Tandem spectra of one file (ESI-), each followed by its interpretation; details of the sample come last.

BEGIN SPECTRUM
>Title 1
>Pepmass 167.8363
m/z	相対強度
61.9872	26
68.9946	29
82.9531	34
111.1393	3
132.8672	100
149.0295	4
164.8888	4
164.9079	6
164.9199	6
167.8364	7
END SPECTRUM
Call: Reads as inorganic or metal-containing ion. Estimated probability 0.80. Eluted at 8.7 min. Energy setting: 30.

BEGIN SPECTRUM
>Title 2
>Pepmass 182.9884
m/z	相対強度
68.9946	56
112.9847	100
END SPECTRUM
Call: Ion formula probably C3HF6O2-. Estimated probability 0.76. Eluted at 8.7 min. Energy setting: 30.
Annotated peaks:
112.9847 C2F3O2-
68.9946 CF3-

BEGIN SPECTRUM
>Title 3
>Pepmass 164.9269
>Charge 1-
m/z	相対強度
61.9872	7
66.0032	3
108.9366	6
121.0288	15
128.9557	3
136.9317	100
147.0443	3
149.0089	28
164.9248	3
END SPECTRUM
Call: Reads as inorganic or metal-containing ion. Estimated probability 0.80. Eluted at 8.7 min. Energy setting: 30.

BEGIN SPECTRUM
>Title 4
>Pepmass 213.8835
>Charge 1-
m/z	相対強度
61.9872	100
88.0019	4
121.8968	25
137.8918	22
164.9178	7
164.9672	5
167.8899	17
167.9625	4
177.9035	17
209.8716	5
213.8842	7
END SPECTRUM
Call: Reads as inorganic or metal-containing ion. Estimated probability 0.80. Eluted at 8.7 min. Energy setting: 30.

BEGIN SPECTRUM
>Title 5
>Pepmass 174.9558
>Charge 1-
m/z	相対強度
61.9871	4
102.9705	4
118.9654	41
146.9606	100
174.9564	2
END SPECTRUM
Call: Reads as inorganic or metal-containing ion. Estimated probability 0.80. Eluted at 8.7 min. Energy setting: 30.

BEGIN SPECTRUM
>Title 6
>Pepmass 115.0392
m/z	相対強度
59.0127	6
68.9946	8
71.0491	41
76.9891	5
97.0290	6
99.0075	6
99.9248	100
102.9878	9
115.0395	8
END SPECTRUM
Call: Precursor loses CO2 to 71.0491. Eluted at 8.8 min. Energy setting: 30.

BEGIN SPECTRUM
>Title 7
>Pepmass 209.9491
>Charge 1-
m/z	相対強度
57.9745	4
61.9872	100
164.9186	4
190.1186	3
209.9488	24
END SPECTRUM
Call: Reads as inorganic or metal-containing ion. This scan alone may not settle the call. Estimated probability 0.78. Eluted at 8.8 min. Energy setting: 30.

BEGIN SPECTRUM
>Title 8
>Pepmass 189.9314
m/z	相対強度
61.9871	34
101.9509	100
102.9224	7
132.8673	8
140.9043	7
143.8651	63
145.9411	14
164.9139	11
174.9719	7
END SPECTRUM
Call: Reads as inorganic or metal-containing ion. Estimated probability 0.80. Eluted at 8.8 min. Energy setting: 30.

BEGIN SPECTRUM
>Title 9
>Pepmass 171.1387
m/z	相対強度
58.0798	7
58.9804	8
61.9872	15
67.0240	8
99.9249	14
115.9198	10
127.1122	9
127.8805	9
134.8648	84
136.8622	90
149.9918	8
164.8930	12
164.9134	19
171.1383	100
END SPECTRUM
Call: Reads as inorganic or metal-containing ion. Estimated probability 0.80. The spectrum may be mixed. Eluted at 8.8 min. Energy setting: 30.

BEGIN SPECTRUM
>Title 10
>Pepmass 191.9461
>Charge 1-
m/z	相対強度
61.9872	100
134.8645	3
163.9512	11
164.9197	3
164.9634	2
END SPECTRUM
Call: Reads as inorganic or metal-containing ion. Estimated probability 0.80. Eluted at 8.8 min. Energy setting: 30.

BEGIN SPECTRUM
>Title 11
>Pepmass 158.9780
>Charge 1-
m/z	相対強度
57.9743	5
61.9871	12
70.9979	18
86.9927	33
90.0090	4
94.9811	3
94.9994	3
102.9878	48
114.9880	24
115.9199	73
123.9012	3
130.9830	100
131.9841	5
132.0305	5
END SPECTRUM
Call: Reads as inorganic or metal-containing ion. Estimated probability 0.80. Eluted at 8.8 min. Energy setting: 30.

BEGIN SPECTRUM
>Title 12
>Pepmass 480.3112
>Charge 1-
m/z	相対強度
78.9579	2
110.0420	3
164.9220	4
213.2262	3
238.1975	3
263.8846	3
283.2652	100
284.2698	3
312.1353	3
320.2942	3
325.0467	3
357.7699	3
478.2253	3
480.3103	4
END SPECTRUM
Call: Probably LPE 18:0, C23H48NO7P, as [M-H]-. Estimated probability 0.70. Eluted at 8.8 min. Energy setting: 30.
Annotated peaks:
480.3103 C23H47NO7P- (precursor)
283.2652 C18H35O2-

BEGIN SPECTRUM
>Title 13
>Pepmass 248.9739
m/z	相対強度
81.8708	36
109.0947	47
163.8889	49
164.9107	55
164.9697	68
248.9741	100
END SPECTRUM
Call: Reads as inorganic or metal-containing ion. Estimated probability 0.65. Eluted at 8.8 min. Energy setting: 30.

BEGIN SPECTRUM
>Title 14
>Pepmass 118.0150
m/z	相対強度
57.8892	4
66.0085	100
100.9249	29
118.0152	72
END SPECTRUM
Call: Ion formula probably C3H4NO4-. The spectrum may be mixed. Eluted at 8.8 min. Energy setting: 30.

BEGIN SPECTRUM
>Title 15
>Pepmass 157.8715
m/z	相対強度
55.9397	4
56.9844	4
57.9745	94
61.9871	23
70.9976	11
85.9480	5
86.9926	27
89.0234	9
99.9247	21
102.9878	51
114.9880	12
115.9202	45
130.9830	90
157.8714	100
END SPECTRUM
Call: Reads as inorganic or metal-containing ion. Estimated probability 0.80. The spectrum may be mixed. Eluted at 8.8 min. Energy setting: 30.

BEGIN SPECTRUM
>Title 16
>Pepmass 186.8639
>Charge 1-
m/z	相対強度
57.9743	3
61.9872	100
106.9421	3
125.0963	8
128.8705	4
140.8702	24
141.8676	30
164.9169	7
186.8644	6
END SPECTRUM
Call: Reads as inorganic or metal-containing ion. Estimated probability 0.80. Eluted at 8.8 min. Energy setting: 30.

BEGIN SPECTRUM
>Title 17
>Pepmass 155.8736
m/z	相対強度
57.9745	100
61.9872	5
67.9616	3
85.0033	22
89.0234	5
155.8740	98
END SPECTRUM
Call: Reads as inorganic or metal-containing ion. Estimated probability 0.80. Eluted at 8.8 min. Energy setting: 30.

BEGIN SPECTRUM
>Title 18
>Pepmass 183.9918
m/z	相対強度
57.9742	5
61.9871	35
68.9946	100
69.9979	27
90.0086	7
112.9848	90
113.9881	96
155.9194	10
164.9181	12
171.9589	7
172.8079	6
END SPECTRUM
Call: Composition C3HF6O2-; not identified further. Likely class: Organooxygen compounds. What was isolated is the M+1 isotope of that ion. Estimated probability 0.97. Eluted at 8.8 min. Energy setting: 30.

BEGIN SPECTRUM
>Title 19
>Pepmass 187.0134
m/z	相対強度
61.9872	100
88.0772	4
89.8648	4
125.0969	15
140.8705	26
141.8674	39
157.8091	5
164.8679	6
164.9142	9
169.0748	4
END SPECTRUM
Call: Reads as inorganic or metal-containing ion. Estimated probability 0.80. The spectrum may be mixed. Eluted at 8.8 min. Energy setting: 30.

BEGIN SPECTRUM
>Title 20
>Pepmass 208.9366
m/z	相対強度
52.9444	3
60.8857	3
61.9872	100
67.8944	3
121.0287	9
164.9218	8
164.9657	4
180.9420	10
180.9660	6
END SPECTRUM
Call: Reads as inorganic or metal-containing ion. Estimated probability 0.80. Eluted at 8.8 min. Energy setting: 30.

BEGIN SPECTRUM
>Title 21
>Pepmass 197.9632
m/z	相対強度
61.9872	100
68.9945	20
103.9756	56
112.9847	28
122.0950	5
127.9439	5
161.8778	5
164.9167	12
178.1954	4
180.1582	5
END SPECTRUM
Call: Likely salt cluster ion: C2NO5F3Na-. Estimated probability 0.97. Eluted at 8.8 min. Energy setting: 30.

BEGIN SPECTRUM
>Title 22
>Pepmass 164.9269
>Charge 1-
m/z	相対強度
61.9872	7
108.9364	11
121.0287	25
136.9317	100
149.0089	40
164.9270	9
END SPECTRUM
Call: Reads as inorganic or metal-containing ion. Estimated probability 0.80. Eluted at 8.8 min. Energy setting: 30.

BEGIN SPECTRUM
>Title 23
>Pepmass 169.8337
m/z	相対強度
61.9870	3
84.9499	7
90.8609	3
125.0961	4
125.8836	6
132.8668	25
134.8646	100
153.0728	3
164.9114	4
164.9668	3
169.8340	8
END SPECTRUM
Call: Reads as inorganic or metal-containing ion. Estimated probability 0.80. Eluted at 8.8 min. Energy setting: 30.

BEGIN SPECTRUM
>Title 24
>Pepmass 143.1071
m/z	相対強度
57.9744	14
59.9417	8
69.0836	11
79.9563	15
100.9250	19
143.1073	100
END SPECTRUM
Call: Ion formula probably C8H15O2-. Eluted at 8.8 min. Energy setting: 30.

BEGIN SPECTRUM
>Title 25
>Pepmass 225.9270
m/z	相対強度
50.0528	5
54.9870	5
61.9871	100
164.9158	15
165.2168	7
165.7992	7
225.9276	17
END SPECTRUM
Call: Reads as inorganic or metal-containing ion. Estimated probability 0.65. Eluted at 8.8 min. Energy setting: 30.

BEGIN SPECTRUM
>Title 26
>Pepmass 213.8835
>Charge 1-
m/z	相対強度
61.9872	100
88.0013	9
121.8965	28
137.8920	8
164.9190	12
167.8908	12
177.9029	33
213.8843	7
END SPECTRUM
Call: Reads as inorganic or metal-containing ion. Estimated probability 0.80. Eluted at 8.9 min. Energy setting: 30.

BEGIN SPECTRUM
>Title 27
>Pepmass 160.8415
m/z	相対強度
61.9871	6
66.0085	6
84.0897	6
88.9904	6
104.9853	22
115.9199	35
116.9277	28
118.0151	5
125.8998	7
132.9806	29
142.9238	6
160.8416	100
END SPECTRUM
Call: Reads as inorganic or metal-containing ion. Estimated probability 0.80. Eluted at 8.9 min. Energy setting: 30.

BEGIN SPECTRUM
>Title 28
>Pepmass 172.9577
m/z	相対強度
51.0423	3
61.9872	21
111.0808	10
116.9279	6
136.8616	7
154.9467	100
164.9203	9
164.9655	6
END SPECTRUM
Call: Reads as inorganic or metal-containing ion. Estimated probability 0.80. Eluted at 8.9 min. Energy setting: 30.

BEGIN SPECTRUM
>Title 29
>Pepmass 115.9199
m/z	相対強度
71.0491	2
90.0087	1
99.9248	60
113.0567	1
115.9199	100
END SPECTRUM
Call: Reads as inorganic or metal-containing ion. This scan alone may not settle the call. Estimated probability 0.76. Eluted at 8.9 min. Energy setting: 30.

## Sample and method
Source: Homo sapiens
MS platform: Thermo Q Exactive Orbitrap
Preparation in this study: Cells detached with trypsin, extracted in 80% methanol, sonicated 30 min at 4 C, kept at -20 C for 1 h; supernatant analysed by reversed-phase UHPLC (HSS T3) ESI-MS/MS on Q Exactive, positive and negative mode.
Sample: material: cultured cells; time: 24 h; method: negative mode, reversed phase; treatment: normoxia (control); strain: T24 bladder cancer cell line
Dataset: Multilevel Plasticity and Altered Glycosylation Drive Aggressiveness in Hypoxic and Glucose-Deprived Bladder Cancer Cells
